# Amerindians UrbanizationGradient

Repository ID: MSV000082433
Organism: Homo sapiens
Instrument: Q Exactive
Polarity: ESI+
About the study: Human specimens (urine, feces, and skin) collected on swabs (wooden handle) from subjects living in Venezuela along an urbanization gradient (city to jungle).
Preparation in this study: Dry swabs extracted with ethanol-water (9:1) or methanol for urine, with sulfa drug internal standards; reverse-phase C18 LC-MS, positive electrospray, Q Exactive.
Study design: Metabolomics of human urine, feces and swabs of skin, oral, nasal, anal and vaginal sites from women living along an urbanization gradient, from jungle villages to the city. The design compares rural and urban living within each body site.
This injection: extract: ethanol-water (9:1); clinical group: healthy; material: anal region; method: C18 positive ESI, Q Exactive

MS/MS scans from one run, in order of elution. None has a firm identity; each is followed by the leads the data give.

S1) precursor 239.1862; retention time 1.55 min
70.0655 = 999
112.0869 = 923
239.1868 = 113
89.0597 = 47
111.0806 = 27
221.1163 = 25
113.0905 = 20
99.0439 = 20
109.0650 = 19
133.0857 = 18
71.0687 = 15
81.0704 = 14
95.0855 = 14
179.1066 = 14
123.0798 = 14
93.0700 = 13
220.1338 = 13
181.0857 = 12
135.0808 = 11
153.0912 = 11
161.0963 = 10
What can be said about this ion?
Tentative composition C12H23N4O+. Another ion of the same compound would help confirm this. Confidence 0.69.
Peaks: 70.0655 = C4H8N+; 112.0869 = C5H10N3+; 239.1868 = C12H23N4O+ precursor

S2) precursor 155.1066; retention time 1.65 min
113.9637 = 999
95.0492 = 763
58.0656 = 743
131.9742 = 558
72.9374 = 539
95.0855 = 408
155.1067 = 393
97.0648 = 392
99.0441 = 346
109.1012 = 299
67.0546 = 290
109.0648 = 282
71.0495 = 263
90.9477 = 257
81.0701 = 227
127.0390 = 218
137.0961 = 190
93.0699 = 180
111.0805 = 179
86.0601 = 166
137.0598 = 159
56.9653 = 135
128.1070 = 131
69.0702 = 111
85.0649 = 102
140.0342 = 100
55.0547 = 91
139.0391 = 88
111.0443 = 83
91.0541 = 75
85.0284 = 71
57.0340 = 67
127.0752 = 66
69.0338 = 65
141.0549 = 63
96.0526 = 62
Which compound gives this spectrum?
C9H15O2+; most likely C9H14O2 as [M+H]+. No structure assigned. Confidence 0.87.
Peaks: 55.0547 = C4H7+; 57.0340 = C3H5O+ (loss of C6H10O); 67.0546 = C5H7+ (loss of C4H8O2); 69.0338 = C4H5O+ (loss of C5H10O); 69.0702 = C5H9+ (loss of C4H6O2); 71.0495 = C4H7O+ (loss of C5H8O); 81.0701 = C6H9+ (loss of C3H6O2); 85.0284 = C4H5O2+ (loss of C5H10); 85.0649 = C5H9O+ (loss of C4H6O); 91.0541 = C7H7+ (loss of C2H8O2); 93.0699 = C7H9+ (loss of C2H6O2); 95.0492 = C6H7O+ (loss of C3H8O); 95.0855 = C7H11+ (loss of C2H4O2); 97.0648 = C6H9O+ (loss of C3H6O); 99.0441 = C5H7O2+ (loss of C4H8); 109.0648 = C7H9O+ (loss of C2H6O); 109.1012 = C8H13+ (loss of CH2O2); 111.0443 = C6H7O2+ (loss of C3H8); 111.0805 = C7H11O+ (loss of C2H4O); 127.0752 = C7H11O2+ (loss of C2H4); 137.0961 = C9H13O+ (loss of H2O); 155.1067 = C9H15O2+ precursor

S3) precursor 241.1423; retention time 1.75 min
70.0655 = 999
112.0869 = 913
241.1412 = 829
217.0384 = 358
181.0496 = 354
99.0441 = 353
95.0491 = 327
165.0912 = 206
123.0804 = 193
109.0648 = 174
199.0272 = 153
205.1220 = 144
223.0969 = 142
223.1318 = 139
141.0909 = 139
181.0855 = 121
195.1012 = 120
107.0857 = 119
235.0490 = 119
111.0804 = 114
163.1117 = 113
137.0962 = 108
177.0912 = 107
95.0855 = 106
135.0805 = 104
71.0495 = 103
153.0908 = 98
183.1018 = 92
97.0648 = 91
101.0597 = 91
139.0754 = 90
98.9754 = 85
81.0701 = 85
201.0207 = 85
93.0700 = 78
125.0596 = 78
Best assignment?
Mass differences fit H2O to 223.1318, 2 H2O to 205.1220, C2H6O to 195.1012, C6H10O4 to 95.0855. Small ions: 107.0857 C8H11+, 95.0855 C7H11+, 93.0700 C7H9+, 81.0701 C6H9+, 71.0495 C4H7O+, 70.0655 C4H8N+. Possible markers: 70.0655 (proline immonium).
